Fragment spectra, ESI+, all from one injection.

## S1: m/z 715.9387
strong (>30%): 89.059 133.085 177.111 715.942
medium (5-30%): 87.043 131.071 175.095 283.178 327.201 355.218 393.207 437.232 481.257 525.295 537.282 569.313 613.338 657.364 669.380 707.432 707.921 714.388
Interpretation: Low-mass fragments fit 89.059 C4H9O2+, 87.043 C4H7O2+. Possible markers: 89.059 (polyethylene glycol unit). tR 226 s.

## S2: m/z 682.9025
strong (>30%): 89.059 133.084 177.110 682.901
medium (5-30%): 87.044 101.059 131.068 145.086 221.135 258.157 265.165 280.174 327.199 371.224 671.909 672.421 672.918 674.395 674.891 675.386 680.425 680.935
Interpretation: Low-mass fragments fit 89.059 C4H9O2+, 87.044 C4H7O2+. Possible markers: 89.059 (polyethylene glycol unit). tR 223 s.

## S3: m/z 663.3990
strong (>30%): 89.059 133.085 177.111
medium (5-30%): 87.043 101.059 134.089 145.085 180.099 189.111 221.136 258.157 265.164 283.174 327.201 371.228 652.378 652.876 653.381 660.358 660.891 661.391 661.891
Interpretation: Low-mass fragments fit 89.059 C4H9O2+, 87.043 C4H7O2+. Possible markers: 89.059 (polyethylene glycol unit). tR 222 s.

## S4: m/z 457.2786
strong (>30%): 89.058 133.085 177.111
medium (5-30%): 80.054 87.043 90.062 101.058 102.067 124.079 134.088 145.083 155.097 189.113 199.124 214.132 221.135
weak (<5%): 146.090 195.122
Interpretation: Low-mass fragments fit 89.058 C4H9O2+, 87.043 C4H7O2+. Possible markers: 89.058 (polyethylene glycol unit). tR 224 s.

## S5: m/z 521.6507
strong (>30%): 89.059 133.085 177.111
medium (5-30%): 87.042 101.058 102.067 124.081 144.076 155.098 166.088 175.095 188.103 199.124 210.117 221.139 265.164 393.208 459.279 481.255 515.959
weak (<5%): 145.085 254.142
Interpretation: Low-mass fragments fit 89.059 C4H9O2+, 87.042 C4H7O2+. Possible markers: 89.059 (polyethylene glycol unit). tR 229 s.

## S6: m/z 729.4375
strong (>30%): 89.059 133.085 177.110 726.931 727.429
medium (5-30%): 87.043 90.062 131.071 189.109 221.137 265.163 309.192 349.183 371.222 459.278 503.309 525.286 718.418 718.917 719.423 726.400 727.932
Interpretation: Tentative formulas, best first: C38H65O13+, score 0.14. Low-mass fragments fit 89.059 C4H9O2+, 87.043 C4H7O2+. Possible markers: 89.059 (polyethylene glycol unit). tR 227 s.

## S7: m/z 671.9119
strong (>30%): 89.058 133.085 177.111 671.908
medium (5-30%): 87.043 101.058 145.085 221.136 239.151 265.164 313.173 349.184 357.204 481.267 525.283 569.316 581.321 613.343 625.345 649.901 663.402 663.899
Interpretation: Low-mass fragments fit 89.058 C4H9O2+, 87.043 C4H7O2+. Possible markers: 89.058 (polyethylene glycol unit). tR 222 s.

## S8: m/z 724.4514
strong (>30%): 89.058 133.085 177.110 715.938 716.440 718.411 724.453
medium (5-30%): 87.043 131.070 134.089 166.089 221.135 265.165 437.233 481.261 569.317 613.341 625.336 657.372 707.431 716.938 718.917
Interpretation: Low-mass fragments fit 89.058 C4H9O2+, 87.043 C4H7O2+. Possible markers: 89.058 (polyethylene glycol unit). tR 226 s.

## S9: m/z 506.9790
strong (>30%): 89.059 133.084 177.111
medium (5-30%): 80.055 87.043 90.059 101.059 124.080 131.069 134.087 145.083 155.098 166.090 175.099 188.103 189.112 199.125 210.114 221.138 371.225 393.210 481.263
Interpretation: Low-mass fragments fit 89.059 C4H9O2+, 87.043 C4H7O2+. Possible markers: 89.059 (polyethylene glycol unit). tR 228 s.

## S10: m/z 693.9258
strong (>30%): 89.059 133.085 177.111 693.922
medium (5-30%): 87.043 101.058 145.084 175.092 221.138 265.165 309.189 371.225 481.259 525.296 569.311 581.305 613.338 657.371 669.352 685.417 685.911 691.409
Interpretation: Low-mass fragments fit 89.059 C4H9O2+, 87.043 C4H7O2+. Possible markers: 89.059 (polyethylene glycol unit). tR 224 s.

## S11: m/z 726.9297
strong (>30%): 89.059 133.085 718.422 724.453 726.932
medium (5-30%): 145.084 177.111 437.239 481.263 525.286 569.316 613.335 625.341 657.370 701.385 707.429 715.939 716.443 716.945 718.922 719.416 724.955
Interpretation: Low-mass fragments fit 89.059 C4H9O2+. Possible markers: 89.059 (polyethylene glycol unit). tR 225 s.

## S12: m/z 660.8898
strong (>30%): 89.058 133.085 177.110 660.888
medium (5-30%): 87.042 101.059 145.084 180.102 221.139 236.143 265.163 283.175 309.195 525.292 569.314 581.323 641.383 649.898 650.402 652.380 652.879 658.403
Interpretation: Low-mass fragments fit 89.058 C4H9O2+, 87.042 C4H7O2+. Possible markers: 89.058 (polyethylene glycol unit). tR 221 s.

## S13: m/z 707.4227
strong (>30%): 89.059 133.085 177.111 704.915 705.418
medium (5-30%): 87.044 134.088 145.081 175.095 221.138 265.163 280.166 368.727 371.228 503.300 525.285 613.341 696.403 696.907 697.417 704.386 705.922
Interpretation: Low-mass fragments fit 89.059 C4H9O2+, 87.044 C4H7O2+. Possible markers: 89.059 (polyethylene glycol unit). tR 225 s.

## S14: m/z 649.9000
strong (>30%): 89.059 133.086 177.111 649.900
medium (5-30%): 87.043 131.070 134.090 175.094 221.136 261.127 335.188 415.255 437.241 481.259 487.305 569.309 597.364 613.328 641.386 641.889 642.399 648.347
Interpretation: Low-mass fragments fit 89.059 C4H9O2+, 87.043 C4H7O2+. Possible markers: 89.059 (polyethylene glycol unit). tR 221 s.

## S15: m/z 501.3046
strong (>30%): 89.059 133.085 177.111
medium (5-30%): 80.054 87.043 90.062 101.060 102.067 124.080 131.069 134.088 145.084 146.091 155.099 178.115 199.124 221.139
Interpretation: Ion formula probably C26H45O9+. This ion alone may not settle the call. Confidence 0.79. tR 228 s.
Annotated peaks: 87.043: C4H7O2+; 89.059: C4H9O2+; 101.060: C5H9O2+; 131.069: C6H11O3+; 133.085: C6H13O3+; 145.084: C7H13O3+; 221.139: C10H21O5+

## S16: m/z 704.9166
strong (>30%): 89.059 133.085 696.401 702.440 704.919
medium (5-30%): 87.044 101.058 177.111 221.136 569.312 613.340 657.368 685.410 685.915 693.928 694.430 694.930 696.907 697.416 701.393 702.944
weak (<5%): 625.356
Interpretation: Low-mass fragments fit 89.059 C4H9O2+, 87.044 C4H7O2+. Possible markers: 89.059 (polyethylene glycol unit). tR 224 s.

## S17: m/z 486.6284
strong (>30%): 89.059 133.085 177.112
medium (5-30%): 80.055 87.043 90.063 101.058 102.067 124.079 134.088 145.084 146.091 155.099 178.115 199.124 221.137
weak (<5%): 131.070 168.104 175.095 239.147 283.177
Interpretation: Low-mass fragments fit 89.059 C4H9O2+, 87.043 C4H7O2+. Possible markers: 89.059 (polyethylene glycol unit). tR 227 s.

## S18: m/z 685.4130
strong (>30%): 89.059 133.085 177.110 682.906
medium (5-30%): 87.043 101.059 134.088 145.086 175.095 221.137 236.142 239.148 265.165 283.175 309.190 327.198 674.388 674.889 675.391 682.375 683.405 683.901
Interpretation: Low-mass fragments fit 89.059 C4H9O2+, 87.043 C4H7O2+. Possible markers: 89.059 (polyethylene glycol unit). tR 224 s.

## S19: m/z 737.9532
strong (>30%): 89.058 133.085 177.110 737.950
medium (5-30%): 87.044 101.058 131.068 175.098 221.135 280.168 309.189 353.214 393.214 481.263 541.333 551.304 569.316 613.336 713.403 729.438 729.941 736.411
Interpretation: Low-mass fragments fit 89.058 C4H9O2+, 87.044 C4H7O2+. Possible markers: 89.058 (polyethylene glycol unit). tR 228 s.

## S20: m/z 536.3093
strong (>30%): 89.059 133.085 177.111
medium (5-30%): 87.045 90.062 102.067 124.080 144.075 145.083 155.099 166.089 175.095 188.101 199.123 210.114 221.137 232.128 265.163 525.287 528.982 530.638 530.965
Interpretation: Ion formula probably C25H46NO11+. This ion alone may not settle the call. Confidence 0.60. tR 230 s.
Annotated peaks: 87.045: C4H7O2+; 89.059: C4H9O2+; 133.085: C6H13O3+; 175.095: C8H15O4+; 221.137: C10H21O5+; 265.163: C12H25O6+

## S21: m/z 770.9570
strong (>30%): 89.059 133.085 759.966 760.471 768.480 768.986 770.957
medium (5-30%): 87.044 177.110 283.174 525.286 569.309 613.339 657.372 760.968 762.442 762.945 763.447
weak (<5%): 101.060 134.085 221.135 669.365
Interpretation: Low-mass fragments fit 89.059 C4H9O2+, 87.044 C4H7O2+. Possible markers: 89.059 (polyethylene glycol unit). tR 228 s.

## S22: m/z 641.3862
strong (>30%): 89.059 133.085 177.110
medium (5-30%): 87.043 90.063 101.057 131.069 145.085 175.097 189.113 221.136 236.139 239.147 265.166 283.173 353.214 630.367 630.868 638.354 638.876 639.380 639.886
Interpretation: Low-mass fragments fit 89.059 C4H9O2+, 87.043 C4H7O2+. Possible markers: 89.059 (polyethylene glycol unit). tR 220 s.

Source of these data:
Species: Homo sapiens
Acquired on: maXis impact HD
Preparation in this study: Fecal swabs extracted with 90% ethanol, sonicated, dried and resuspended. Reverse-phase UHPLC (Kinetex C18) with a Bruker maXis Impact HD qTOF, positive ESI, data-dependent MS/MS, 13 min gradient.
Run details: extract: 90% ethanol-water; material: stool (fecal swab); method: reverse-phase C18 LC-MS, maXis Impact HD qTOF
Title: American Gut Phase 1 - Metabolomics
MassIVE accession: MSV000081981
